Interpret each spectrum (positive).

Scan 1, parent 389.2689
(81.070 27) (C6H9+)
(89.060 30)
(93.070 19) (C7H9+)
(95.086 21) (C7H11+)
(107.085 20) (C8H11+)
(119.085 18) (C9H11+)
(133.086 19)
(145.101 48) (C11H13+)
(147.117 31) (C11H15+)
(159.117 22) (C12H15+)
(161.132 22) (C12H17+)
(197.132 32) (C15H17+)
(243.138 48) (C16H19O2+)
(307.241 55) (C23H31+ (CH6O4 lost))
(325.252 35) (C23H33O+ (CH2O2 + H2O lost))
(335.237 35) (C24H31O+ (3 H2O lost))
(353.248 100) (C24H33O2+ (2 H2O lost))
(371.259 40) (C24H35O3+ (H2O lost))
[M+H-H2O]+ of C24H38O5; best candidate, uncertain: 3-alpha-7-beta-12-keto, CC(CCC(=O)O)C1CCC2C3C(O)CC4CC(O)CCC4(C)C3CC(=O)C12C. Likely class: Steroids and steroid derivatives. It comes off at 4.2 min.
Possible structures (probability): 3-alpha-7-beta-12-keto, CC(CCC(=O)O)C1CCC2C3C(O)CC4CC(O)CCC4(C)C3CC(=O)C12C as [M+H-H2O]+: 70%; 3alpha-Hydroxy-12-oxo-5beta-chol-8(14)-en-24-oic Acid, CC(CCC(=O)O)C1CCC2=C3CCC4CC(O)CCC4(C)C3CC(=O)C21C as [M+H]+: 9%; none of these: 21%

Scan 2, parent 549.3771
(67.016 3)
(73.029 6) (C3H5O2+)
(73.065 3) (C4H9O+)
(80.055 3)
(86.096 2)
(87.044 5) (C4H7O2+)
(89.060 28)
(102.067 3)
(133.086 17)
(166.090 4)
(177.112 7)
(180.102 3)
(188.103 5)
(210.116 3)
(363.250 3)
(465.318 3)
(531.367 3) (C32H51O6+ (H2O lost))
(549.378 100) (C32H53O7+ precursor)
Tentative composition C32H53O7+. It comes off at 4.2 min.

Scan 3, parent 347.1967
(93.070 9) (C7H9+)
(120.081 6) (C8H10N+)
(133.101 7) (C10H13+)
(149.096 7) (C10H13O+)
(151.112 6) (C10H15O+)
(162.091 5) (C10H12NO+)
(211.133 6) (C12H19O3+)
(228.125 4)
(243.149 6) (C15H19N2O+)
(245.128 11) (C14H17N2O2+)
(257.165 100) (C16H21N2O+ (C3H6O3 lost))
(258.168 8)
(274.167 4)
(283.144 5) (C17H19N2O2+ (C2H8O2 lost))
(286.130 4)
(301.154 34) (C17H21N2O3+ (C2H6O lost))
(302.161 9)
(347.197 42) (C19H27N2O4+ precursor)
Ion C19H27N2O4+, likely [M+H]+ of C19H26N2O4; structure open. It comes off at 4.2 min.

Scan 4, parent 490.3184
(56.050 18) (C3H6N+)
(73.029 7) (C3H5O2+)
(74.060 28) (C3H8NO+)
(81.070 9) (C6H9+)
(87.044 6) (C4H7O2+)
(89.060 27)
(93.070 8) (C7H9+)
(95.086 8) (C7H11+)
(102.055 100) (C4H8NO2+)
(107.086 10) (C8H11+)
(109.101 11) (C8H13+)
(119.085 8) (C9H11+)
(121.101 9) (C9H13+)
(133.086 13)
(133.101 7) (C10H13+)
(145.101 7) (C11H13+)
(147.117 7) (C11H15+)
(490.324 11)
Tentatively Borrelidin, CC1CC(C)CC(C)C(O)C(C#N)=CC=CCC(C2CCCC2C(=O)O)OC(=O)CC(O)C(C)C1 or a related isomer (C28H43NO6, [M+H]+). This scan alone may not settle the call. It comes off at 4.1 min.
Possible structures for C28H43NO6 [M+H]+ (probability): Borrelidin, CC1CC(C)CC(C)C(O)C(C#N)=CC=CCC(C2CCCC2C(=O)O)OC(=O)CC(O)C(C)C1: 34%; none of these: 66%

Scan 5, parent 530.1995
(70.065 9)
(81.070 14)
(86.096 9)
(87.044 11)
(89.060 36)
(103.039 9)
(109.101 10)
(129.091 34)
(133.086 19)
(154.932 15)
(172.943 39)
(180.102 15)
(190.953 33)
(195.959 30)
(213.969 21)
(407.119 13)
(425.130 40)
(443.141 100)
By mass alone: 133.086 C6H13O3+, 129.091 C7H13O2+, 109.101 C8H13+, 103.039 C4H7O3+, 89.060 C4H9O2+, 87.044 C4H7O2+, 86.096 C5H12N+, 81.070 C6H9+, 70.065 C4H8N+. It comes off at 4.2 min.

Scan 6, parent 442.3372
(57.034 7) (C3H5O+)
(59.050 100) (C3H7O+)
(117.091 43) (C6H13O2+)
(175.133 15) (C9H19O3+)
(233.175 4) (C12H25O4+)
[M+NH4]+ of C21H44O8, probably PPG (7), CC(O)COC(C)COC(C)COC(C)COC(C)COC(C)COC(C)CO. Likely class: Organooxygen compounds. It comes off at 4.2 min.
Possible structures for C21H44O8 [M+NH4]+ (probability): PPG (7), CC(O)COC(C)COC(C)COC(C)COC(C)COC(C)COC(C)CO: 86%; CC(O)COCC(C)OCC(C)OCC(C)OCC(C)OCC(C)OCC(C)O: 3%; none of these: 11%

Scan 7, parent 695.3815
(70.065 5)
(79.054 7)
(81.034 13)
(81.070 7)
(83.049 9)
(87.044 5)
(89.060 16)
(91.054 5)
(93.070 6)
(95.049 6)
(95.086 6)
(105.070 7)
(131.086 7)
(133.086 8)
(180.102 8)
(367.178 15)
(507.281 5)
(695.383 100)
By mass alone: 131.086 C10H11+, 105.070 C8H9+, 95.086 C7H11+, 93.070 C7H9+, 91.054 C7H7+, 89.060 C4H9O2+, 87.044 C4H7O2+, 83.049 C5H7O+, 81.070 C6H9+, 81.034 C5H5O+, 79.054 C6H7+, 70.065 C4H8N+. It comes off at 4.2 min.

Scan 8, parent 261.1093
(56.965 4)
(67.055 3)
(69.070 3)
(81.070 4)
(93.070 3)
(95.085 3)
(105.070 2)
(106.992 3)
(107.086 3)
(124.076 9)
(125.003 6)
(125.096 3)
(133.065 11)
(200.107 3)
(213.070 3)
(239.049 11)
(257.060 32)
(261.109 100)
Tentative composition C13H18NaO4+. Another ion of the same compound would help confirm this. It comes off at 4.1 min.

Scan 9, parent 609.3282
(124.076 11) (C7H10NO+)
(180.102 100) (C10H14NO2+)
(181.105 5)
(303.169 41) (C17H23N2O3+)
Tentative composition C33H45N4O7+. Likely class: Tetrapyrroles and derivatives. It comes off at 4.2 min.

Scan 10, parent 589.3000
(87.044 19) (C4H7O2+)
(89.060 73)
(133.086 40)
(155.118 17) (C8H15N2O+)
(157.122 18) (C9H17O2+)
(183.138 20) (C11H19O2+)
(201.123 42) (C9H17N2O3+)
(201.148 84) (C11H21O3+)
(202.152 16)
(299.175 21) (C18H23N2O2+)
(333.183 22)
(346.191 39) (C22H24N3O+)
(348.207 45) (C22H26N3O+)
(406.213 24) (C24H28N3O3+)
(421.236 18)
(464.218 100) (C26H30N3O5+)
(465.224 60) (C26H31N3O5+•)
(466.233 15) (C26H32N3O5+)
Tentative composition C33H41N4O6+. Likely class: Tetrapyrroles and derivatives. This scan alone may not settle the call. It comes off at 4.2 min.

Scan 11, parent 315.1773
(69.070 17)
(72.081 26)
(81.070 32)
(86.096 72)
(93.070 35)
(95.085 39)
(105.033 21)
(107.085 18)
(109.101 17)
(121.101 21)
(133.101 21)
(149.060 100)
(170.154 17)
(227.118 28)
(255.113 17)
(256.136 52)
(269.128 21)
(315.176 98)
By mass alone: 133.101 C10H13+, 121.101 C9H13+, 109.101 C8H13+, 107.085 C8H11+, 95.085 C7H11+, 93.070 C7H9+, 86.096 C5H12N+, 81.070 C6H9+, 72.081 C4H10N+, 69.070 C5H9+. It comes off at 4.2 min.

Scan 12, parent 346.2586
(67.055 38) (C5H7+)
(72.081 90)
(81.070 53) (C6H9+)
(93.070 41) (C7H9+)
(95.085 34) (C7H11+)
(107.085 62) (C8H11+)
(109.101 48) (C8H13+)
(121.101 35) (C9H13+)
(131.085 39) (C10H11+)
(133.101 33) (C10H13+)
(135.080 31) (C9H11O+)
(149.096 100) (C10H13O+)
(155.107 33) (C9H15O2+)
(173.117 84) (C9H17O3+)
(180.102 36) (C10H14NO2+)
(195.138 43)
(209.117 38)
(275.200 92) (C18H27O2+ (H9NO3 lost))
Tentative composition C18H36NO5+. It comes off at 4.2 min.

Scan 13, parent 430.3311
(81.034 2) (C5H5O+)
(81.070 1) (C6H9+)
(93.070 1) (C7H9+)
(95.085 1) (C7H11+)
(100.076 4) (C5H10NO+)
(107.085 2) (C8H11+)
(125.096 2) (C8H13O+)
(128.070 29) (C6H10NO2+)
(140.107 3) (C8H14NO+)
(147.117 2) (C11H15+)
(156.102 2) (C8H14NO2+)
(161.132 4) (C12H17+)
(165.091 1) (C10H13O2+)
(255.210 3) (C19H27+)
(273.221 3) (C19H29O+)
(291.195 4) (C18H27O3+)
(412.216 3)
(430.331 100) (C27H44NO3+ precursor)
Ion C27H44NO3+, likely [M+H]+ of C27H43NO3; structure open. It comes off at 4.1 min.

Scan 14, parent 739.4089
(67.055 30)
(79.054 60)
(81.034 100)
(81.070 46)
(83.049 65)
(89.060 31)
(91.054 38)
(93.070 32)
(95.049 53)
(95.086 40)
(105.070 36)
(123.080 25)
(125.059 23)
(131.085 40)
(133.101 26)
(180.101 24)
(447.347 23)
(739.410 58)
By mass alone: 133.101 C10H13+, 131.085 C10H11+, 123.080 C8H11O+, 105.070 C8H9+, 95.086 C7H11+, 93.070 C7H9+, 91.054 C7H7+, 89.060 C4H9O2+, 83.049 C5H7O+, 81.070 C6H9+, 81.034 C5H5O+, 79.054 C6H7+, 67.055 C5H7+. It comes off at 4.2 min.

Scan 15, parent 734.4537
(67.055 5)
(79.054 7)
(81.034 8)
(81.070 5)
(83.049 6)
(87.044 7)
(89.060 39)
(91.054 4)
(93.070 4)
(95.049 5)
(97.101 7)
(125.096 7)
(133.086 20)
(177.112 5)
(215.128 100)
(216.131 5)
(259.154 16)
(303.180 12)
Ranked ion formulas (unconfirmed): C33H68NO16+ 0.30. By mass alone: 133.086 C6H13O3+, 125.096 C8H13O+, 97.101 C7H13+, 95.049 C6H7O+, 89.060 C4H9O2+, 87.044 C4H7O2+, 83.049 C5H7O+, 81.034 C5H5O+, 79.054 C6H7+. It comes off at 4.2 min.

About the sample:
Organism or sample type: Homo sapiens
Acquired on: Q Exactive
Study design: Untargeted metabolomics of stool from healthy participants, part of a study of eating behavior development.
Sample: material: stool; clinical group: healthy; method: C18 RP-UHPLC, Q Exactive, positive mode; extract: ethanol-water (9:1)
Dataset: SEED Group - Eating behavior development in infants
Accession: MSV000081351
